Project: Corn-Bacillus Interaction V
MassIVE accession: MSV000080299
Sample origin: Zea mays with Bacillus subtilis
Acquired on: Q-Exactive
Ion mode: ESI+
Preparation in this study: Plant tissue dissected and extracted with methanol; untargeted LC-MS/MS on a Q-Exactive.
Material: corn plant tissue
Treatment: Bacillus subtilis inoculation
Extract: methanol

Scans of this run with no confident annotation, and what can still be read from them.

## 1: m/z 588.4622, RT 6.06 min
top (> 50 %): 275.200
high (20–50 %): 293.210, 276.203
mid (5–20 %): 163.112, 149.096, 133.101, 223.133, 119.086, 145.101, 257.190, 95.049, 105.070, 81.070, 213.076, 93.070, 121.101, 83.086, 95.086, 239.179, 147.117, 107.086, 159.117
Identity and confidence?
Best ion formula, uncertain: C36H62NO5+. (p = 0.59).
Annotated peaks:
  81.070 = C6H9+
  83.086 = C6H11+
  93.070 = C7H9+
  95.049 = C6H7O+
  95.086 = C7H11+
  105.070 = C8H9+
  107.086 = C8H11+
  119.086 = C9H11+
  121.101 = C9H13+
  133.101 = C10H13+
  145.101 = C11H13+
  147.117 = C11H15+
  149.096 = C10H13O+
  159.117 = C12H15+
  163.112 = C11H15O+
  213.076 = C10H13O5+
  223.133 = C13H19O3+
  239.179 = C18H23+
  257.190 = C18H25O+
  275.200 = C18H27O2+
  293.210 = C18H29O3+

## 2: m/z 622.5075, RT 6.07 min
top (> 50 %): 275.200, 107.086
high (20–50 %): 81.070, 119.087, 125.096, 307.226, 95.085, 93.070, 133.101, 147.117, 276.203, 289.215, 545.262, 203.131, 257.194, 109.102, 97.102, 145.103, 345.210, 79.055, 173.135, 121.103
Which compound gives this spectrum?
Small ions: 147.117 C11H15+, 133.101 C10H13+, 125.096 C8H13O+, 107.086 C8H11+, 95.085 C7H11+, 93.070 C7H9+, 81.070 C6H9+. No confident formula. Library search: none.

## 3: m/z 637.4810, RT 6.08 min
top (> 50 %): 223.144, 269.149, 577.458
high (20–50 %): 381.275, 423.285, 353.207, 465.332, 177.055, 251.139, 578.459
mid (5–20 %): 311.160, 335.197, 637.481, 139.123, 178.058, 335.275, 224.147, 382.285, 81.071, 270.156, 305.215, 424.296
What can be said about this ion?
Best ion formula, uncertain: C39H66NaO5+. Another ion of the same compound would help confirm this.

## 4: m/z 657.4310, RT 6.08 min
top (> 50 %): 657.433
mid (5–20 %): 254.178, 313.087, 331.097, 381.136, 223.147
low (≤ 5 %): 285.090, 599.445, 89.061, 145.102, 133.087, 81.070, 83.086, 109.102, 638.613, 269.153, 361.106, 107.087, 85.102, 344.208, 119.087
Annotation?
Best ion formula, uncertain: C37H62NaO8+. Another ion of the same compound would help confirm this.

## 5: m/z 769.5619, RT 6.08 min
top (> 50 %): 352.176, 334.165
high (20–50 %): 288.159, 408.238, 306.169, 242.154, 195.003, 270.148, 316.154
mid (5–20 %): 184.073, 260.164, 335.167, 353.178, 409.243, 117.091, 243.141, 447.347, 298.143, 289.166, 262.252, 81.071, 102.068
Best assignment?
Small ions: 117.091 C6H13O2+, 81.071 C6H9+. No confident formula. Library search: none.

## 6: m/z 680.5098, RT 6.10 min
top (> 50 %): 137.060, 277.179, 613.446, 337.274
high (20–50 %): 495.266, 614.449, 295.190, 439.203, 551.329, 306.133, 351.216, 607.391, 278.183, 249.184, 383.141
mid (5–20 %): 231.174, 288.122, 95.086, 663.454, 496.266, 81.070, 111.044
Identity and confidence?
Best ion formula, uncertain: C39H70NO8+. (p = 0.73).
Annotated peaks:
  81.070 = C6H9+
  95.086 = C7H11+
  111.044 = C6H7O2+
  137.060 = C8H9O2+
  231.174 = C16H23O+
  249.184 = C16H25O2+
  277.179 = C17H25O3+
  288.122 = C16H18NO4+
  295.190 = C17H27O4+
  306.133 = C16H20NO5+
  337.274 = C21H37O3+
  351.216 = C20H31O5+
  613.446 = C38H61O6+

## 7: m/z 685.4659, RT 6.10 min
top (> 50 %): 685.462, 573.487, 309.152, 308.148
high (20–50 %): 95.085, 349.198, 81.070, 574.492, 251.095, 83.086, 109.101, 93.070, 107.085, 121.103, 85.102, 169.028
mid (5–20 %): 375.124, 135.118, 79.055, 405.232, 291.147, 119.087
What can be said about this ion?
Best ion formula, uncertain: C39H66NaO8+. Another ion of the same compound would help confirm this.

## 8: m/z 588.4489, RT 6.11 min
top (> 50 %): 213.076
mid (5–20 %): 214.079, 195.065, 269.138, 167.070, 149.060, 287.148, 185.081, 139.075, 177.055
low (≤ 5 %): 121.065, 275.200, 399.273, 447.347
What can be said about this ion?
Likely formula C32H58O8 ([M+NH4]+, ion C32H62NO8+). Class: Carboxylic acids and derivatives. (p = 0.87).
Possible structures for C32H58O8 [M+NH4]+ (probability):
  tris(2-ethylhexyl) 2-acetyloxypropane-1,2,3-tricarboxylate, CCCCC(CC)COC(=O)CC(CC(=O)OCC(CC)CCCC)(OC(C)=O)C(=O)OCC(CC)CCCC: 27%
  not listed: 73%
Annotated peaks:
  121.065 = C8H9O+
  139.075 = C8H11O2+
  149.060 = C9H9O2+
  167.070 = C9H11O3+
  177.055 = C10H9O3+
  185.081 = C9H13O4+
  195.065 = C10H11O4+
  213.076 = C10H13O5+
  269.138 = C14H21O5+
  287.148 = C14H23O6+

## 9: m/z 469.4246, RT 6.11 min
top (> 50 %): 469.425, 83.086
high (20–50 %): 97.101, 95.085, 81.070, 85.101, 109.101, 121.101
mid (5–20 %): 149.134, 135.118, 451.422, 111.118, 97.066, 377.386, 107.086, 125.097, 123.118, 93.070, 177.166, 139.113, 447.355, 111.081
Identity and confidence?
Tentatively the lipid MG 26:1 (C29H56O4, [M+H]+). (p = 0.52).
Annotated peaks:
  81.070 = C6H9+
  83.086 = C6H11+
  85.101 = C6H13+
  93.070 = C7H9+
  95.085 = C7H11+
  97.066 = C6H9O+
  97.101 = C7H13+
  107.086 = C8H11+
  109.101 = C8H13+
  111.081 = C7H11O+
  121.101 = C9H13+
  125.097 = C8H13O+
  469.425 = C29H57O4+ precursor

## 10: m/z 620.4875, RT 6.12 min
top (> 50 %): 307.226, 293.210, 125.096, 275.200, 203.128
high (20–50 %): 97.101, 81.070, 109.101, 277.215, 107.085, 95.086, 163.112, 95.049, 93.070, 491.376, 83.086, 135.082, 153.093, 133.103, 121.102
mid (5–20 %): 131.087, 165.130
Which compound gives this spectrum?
Small ions: 163.112 C11H15O+, 125.096 C8H13O+, 109.101 C8H13+, 107.085 C8H11+, 97.101 C7H13+, 95.086 C7H11+, 95.049 C6H7O+, 93.070 C7H9+, 83.086 C6H11+, 81.070 C6H9+. No confident formula. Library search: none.

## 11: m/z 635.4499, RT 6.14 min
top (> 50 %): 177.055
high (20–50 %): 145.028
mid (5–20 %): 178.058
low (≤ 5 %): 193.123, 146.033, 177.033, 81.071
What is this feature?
[M+H]+ of C37H62O8; a weak lead is COc1cc(C=CC(=O)OCCCCCCCCCCCCCCCCCCCCCCCC(=O)OCC(O)CO)ccc1O or something close to it. Class: Cinnamic acids and derivatives. (p = 0.52).
Possible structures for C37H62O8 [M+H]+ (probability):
  COc1cc(C=CC(=O)OCCCCCCCCCCCCCCCCCCCCCCCC(=O)OCC(O)CO)ccc1O: 24%
  COc1cc(C=CC(=O)OCC(O)COC(=O)CCCCCCCCCCCCCCCCCCCCCCCO)ccc1O (in silico): 3%
  not listed: 73%
Annotated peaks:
  145.028 = C9H5O2+
  177.055 = C10H9O3+
  193.123 = C12H17O2+

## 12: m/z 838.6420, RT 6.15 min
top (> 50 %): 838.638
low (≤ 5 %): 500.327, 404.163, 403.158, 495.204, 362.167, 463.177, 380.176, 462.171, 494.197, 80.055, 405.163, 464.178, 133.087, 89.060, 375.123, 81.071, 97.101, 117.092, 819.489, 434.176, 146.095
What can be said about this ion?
Best ion formula, uncertain: C46H89NNaO10+. Another ion of the same compound would help confirm this.

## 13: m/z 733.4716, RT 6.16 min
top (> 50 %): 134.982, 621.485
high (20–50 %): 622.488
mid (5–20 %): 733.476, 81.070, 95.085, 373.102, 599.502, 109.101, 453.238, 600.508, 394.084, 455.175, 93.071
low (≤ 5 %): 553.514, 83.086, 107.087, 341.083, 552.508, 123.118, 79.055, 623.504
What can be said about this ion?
Small ions: 109.101 C8H13+, 95.085 C7H11+, 81.070 C6H9+. No confident formula. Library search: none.

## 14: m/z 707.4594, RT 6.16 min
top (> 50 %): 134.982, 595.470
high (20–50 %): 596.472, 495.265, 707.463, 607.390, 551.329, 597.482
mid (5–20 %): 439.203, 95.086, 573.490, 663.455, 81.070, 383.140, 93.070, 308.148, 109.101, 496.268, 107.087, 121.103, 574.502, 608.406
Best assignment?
Best ion formula, uncertain: C38H69NaO8P+. A better scan would help confirm this.

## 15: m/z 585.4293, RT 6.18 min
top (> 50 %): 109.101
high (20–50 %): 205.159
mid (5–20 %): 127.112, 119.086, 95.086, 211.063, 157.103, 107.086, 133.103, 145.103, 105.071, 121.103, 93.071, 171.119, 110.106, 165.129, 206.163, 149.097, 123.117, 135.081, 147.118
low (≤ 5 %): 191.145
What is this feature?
[M+H]+ of C40H56O3; a weak lead is Antheraxanthin, CC(C=CC=C(C)C=CC1=C(C)CC(O)CC1(C)C)=CC=CC=C(C)C=CC=C(C)C=CC12OC1(C)CC(O)CC2(C)C or something close to it. Class: Prenol lipids. A better scan would help confirm this. (p = 0.59).
Possible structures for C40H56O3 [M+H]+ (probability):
  capsanthin, CC(C=CC=C(C)C=CC(=O)C1(C)CC(O)CC1(C)C)=CC=CC=C(C)C=CC=C(C)C=CC1=C(C)CC(O)CC1(C)C: 30%
  Antheraxanthin, CC(C=CC=C(C)C=CC1=C(C)CC(O)CC1(C)C)=CC=CC=C(C)C=CC=C(C)C=CC12OC1(C)CC(O)CC2(C)C: 23%
  CC(=O)CCCC(C)(C)C(=O)C=CC(C)=CC=CC(C)=CC=CC=C(C)C=CC=C(C)C=CC12OC1(C)CCCC2(C)C: 5%
  not listed: 42%
Annotated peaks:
  93.071 = C7H9+
  95.086 = C7H11+
  105.071 = C8H9+
  107.086 = C8H11+
  109.101 = C8H13+
  119.086 = C9H11+
  123.117 = C9H15+
  127.112 = C8H15O+
  135.081 = C9H11O+
  205.159 = C14H21O+

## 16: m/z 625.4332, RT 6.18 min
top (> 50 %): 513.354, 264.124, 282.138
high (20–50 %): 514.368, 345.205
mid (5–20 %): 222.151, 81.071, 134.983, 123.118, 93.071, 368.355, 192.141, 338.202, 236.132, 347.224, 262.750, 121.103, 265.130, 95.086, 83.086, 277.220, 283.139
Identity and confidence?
Small ions: 95.086 C7H11+, 83.086 C6H11+, 81.071 C6H9+. No confident formula. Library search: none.

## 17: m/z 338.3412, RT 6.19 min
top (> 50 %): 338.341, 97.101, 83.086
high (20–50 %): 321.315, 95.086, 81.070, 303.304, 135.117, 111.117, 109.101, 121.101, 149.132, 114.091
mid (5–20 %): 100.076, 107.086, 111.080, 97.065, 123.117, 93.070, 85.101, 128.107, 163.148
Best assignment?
Likely formula C22H43NO ([M+H]+, ion C22H44NO+). Class: Fatty Acyls. (p = 0.98).
Annotated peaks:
  81.070 = C6H9+
  83.086 = C6H11+
  85.101 = C6H13+
  93.070 = C7H9+
  95.086 = C7H11+
  97.065 = C6H9O+
  97.101 = C7H13+
  100.076 = C5H10NO+
  107.086 = C8H11+
  109.101 = C8H13+
  111.080 = C7H11O+
  111.117 = C8H15+
  114.091 = C6H12NO+
  121.101 = C9H13+
  123.117 = C9H15+
  128.107 = C7H14NO+
  135.117 = C10H15+
  149.132 = C11H17+
  163.148 = C12H19+
  303.304 = C22H39+
  321.315 = C22H41O+
  338.341 = C22H44NO+ precursor

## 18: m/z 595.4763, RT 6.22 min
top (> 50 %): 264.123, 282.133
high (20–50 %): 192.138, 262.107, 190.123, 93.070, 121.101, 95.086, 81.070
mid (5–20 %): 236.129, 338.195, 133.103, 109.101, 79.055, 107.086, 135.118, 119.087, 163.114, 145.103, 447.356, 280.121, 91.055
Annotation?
Small ions: 121.101 C9H13+, 109.101 C8H13+, 107.086 C8H11+, 95.086 C7H11+, 93.070 C7H9+, 91.055 C7H7+, 81.070 C6H9+. No confident formula. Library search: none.

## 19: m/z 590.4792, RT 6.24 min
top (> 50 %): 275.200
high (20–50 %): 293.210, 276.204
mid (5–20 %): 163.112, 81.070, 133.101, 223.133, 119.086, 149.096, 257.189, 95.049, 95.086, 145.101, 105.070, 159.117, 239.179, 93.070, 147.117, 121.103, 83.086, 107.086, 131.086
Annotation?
Likely formula C36H60O5 ([M+NH4]+, ion C36H64NO5+). A better scan would help confirm this. (p = 0.80).
Annotated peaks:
  81.070 = C6H9+
  83.086 = C6H11+
  93.070 = C7H9+
  95.049 = C6H7O+
  95.086 = C7H11+
  105.070 = C8H9+
  107.086 = C8H11+
  119.086 = C9H11+
  131.086 = C10H11+
  133.101 = C10H13+
  145.101 = C11H13+
  147.117 = C11H15+
  149.096 = C10H13O+
  159.117 = C12H15+
  163.112 = C11H15O+
  223.133 = C13H19O3+
  239.179 = C18H23+
  257.189 = C18H25O+
  275.200 = C18H27O2+
  293.210 = C18H29O3+

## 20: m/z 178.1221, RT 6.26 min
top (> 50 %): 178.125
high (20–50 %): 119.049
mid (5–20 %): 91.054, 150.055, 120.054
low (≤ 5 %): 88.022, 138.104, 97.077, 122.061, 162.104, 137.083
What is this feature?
Losses from the precursor: C3H9N to 119.049. Formula candidates: C11H16NO+, score 0.56. If right, neutral C11H15NO, [M+H]+. Assuming C11H16NO+: fragments: 119.049 C8H7O+, 91.054 C7H7+. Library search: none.

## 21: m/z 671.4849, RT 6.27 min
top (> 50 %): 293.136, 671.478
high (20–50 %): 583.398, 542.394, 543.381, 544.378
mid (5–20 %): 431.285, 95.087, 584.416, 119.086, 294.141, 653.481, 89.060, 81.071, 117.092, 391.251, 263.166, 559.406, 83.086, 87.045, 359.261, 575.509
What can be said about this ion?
Small ions: 119.086 C9H11+, 89.060 C4H9O2+, 87.045 C4H7O2+, 83.086 C6H11+, 81.071 C6H9+. No confident formula. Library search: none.

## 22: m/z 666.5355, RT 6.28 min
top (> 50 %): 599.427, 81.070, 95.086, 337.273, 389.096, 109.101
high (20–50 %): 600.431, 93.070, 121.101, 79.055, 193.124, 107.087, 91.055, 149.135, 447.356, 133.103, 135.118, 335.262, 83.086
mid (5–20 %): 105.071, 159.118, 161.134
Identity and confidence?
Small ions: 121.101 C9H13+, 109.101 C8H13+, 105.071 C8H9+, 95.086 C7H11+, 93.070 C7H9+, 81.070 C6H9+. No confident formula. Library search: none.
